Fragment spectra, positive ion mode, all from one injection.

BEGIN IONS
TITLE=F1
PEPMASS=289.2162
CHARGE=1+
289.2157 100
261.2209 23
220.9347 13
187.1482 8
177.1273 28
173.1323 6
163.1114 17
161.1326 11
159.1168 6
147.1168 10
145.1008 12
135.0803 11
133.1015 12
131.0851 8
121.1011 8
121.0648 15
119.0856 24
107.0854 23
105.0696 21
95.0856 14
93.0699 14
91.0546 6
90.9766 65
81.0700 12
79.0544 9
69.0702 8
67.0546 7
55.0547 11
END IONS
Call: Composition C19H29O2+; not identified further. Retention time: 427 s.
Peaks:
  m/z 55.0547 C4H7+
  m/z 67.0546 C5H7+
  m/z 69.0702 C5H9+
  m/z 79.0544 C6H7+
  m/z 81.0700 C6H9+
  m/z 91.0546 C7H7+
  m/z 93.0699 C7H9+
  m/z 95.0856 C7H11+
  m/z 105.0696 C8H9+
  m/z 107.0854 C8H11+
  m/z 119.0856 C9H11+
  m/z 121.0648 C8H9O+
  m/z 135.0803 C9H11O+
  m/z 147.1168 C11H15+
  m/z 159.1168 C12H15+
  m/z 161.1326 C12H17+
  m/z 163.1114 C11H15O+
  m/z 173.1323 C13H17+
  m/z 177.1273 C12H17O+
  m/z 187.1482 C14H19+
  m/z 261.2209 C18H29O+ loss of CO
  m/z 289.2157 C19H29O2+ precursor

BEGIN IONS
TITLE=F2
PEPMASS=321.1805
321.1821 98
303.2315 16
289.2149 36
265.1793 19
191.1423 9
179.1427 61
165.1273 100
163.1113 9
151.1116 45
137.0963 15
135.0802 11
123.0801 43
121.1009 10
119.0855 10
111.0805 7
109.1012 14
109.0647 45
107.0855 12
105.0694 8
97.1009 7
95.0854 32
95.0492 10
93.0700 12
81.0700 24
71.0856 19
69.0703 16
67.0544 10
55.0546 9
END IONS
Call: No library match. Formula candidates: C17H25N2O4+ (score 0.30, explains 90%). Fragments with one fitting formula: 165.1273 C11H17O+, 163.1113 C11H15O+, 151.1116 C10H15O+, 137.0963 C9H13O+, 135.0802 C9H11O+, 123.0801 C8H11O+, 119.0855 C9H11+, 111.0805 C7H11O+, 109.1012 C8H13+, 109.0647 C7H9O+, 107.0855 C8H11+, 105.0694 C8H9+, 97.1009 C7H13+, 95.0854 C7H11+, 95.0492 C6H7O+, 93.0700 C7H9+, 81.0700 C6H9+, 71.0856 C5H11+, 69.0703 C5H9+, 67.0544 C5H7+, 55.0546 C4H7+. Retention time: 432 s.

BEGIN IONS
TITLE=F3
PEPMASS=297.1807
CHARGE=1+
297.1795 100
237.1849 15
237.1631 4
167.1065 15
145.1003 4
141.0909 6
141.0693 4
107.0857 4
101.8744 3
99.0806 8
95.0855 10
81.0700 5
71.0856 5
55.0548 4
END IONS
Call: Tentative composition C15H25N2O4+. The call may need more than this one scan. Retention time: 435 s.
Peaks:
  m/z 55.0548 C4H7+
  m/z 71.0856 C5H11+
  m/z 81.0700 C6H9+
  m/z 95.0855 C7H11+
  m/z 99.0806 C6H11O+
  m/z 107.0857 C8H11+
  m/z 141.0693 C11H9+
  m/z 141.0909 C8H13O2+
  m/z 167.1065 C10H15O2+
  m/z 297.1795 C15H25N2O4+ precursor

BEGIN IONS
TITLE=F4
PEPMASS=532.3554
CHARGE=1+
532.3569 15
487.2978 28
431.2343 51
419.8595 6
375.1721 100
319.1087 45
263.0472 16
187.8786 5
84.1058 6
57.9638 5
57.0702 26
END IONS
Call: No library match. Formula candidates: C31H51NO4P+ (score 0.77, explains 80%). If right, neutral C31H50NO4P, [M+H]+. Under C31H51NO4P+: fragment formulas: 487.2978 C29H44O4P+, 431.2343 C25H36O4P+, 375.1721 C21H28O4P+, 319.1087 C17H20O4P+, 263.0472 C13H12O4P+, 57.0702 C4H9+. Losses from the precursor: C2H7N to 487.2978. Retention time: 437 s.

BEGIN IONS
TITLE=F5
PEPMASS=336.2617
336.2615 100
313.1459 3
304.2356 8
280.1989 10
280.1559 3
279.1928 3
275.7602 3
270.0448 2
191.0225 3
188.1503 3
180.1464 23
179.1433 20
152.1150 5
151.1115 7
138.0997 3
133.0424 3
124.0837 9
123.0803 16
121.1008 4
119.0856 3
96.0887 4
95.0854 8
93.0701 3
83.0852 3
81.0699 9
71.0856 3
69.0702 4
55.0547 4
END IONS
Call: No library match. No confident formula. Losses from the precursor: CH4O to 304.2356, C4H8 to 280.1989. Fragments with one fitting formula: 123.0803 C8H11O+, 119.0856 C9H11+, 95.0854 C7H11+, 93.0701 C7H9+, 83.0852 C6H11+, 81.0699 C6H9+, 71.0856 C5H11+, 69.0702 C5H9+, 55.0547 C4H7+. Retention time: 444 s.

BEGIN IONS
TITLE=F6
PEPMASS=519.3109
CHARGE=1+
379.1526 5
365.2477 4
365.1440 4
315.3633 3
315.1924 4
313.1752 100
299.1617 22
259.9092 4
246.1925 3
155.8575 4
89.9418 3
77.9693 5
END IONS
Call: Tentative composition C33H43O5+. A better scan would help confirm this. Much of the strong signal is not assigned to this ion. Retention time: 463 s.

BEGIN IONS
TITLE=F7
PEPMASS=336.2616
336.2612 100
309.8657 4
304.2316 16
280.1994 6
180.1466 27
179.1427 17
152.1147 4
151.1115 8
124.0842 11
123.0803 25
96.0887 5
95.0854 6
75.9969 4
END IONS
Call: Tentative composition C21H35O3+. What was isolated is the M+1 isotope of that ion. Retention time: 504 s.

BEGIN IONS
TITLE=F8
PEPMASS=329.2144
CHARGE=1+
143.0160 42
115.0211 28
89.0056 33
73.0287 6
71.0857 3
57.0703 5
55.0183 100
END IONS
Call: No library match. Formula candidates: C18H33O3S+ (score 0.90, explains 87%). Under C18H33O3S+: main product ions: 143.0160 C6H7O2S+, 115.0211 C5H7OS+, 89.0056 C3H5OS+, 73.0287 C3H5O2+, 57.0703 C4H9+, 55.0183 C3H3O+. Retention time: 507 s.

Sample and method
Source given for the study: environmental samples
MS platform: Q Exactive
This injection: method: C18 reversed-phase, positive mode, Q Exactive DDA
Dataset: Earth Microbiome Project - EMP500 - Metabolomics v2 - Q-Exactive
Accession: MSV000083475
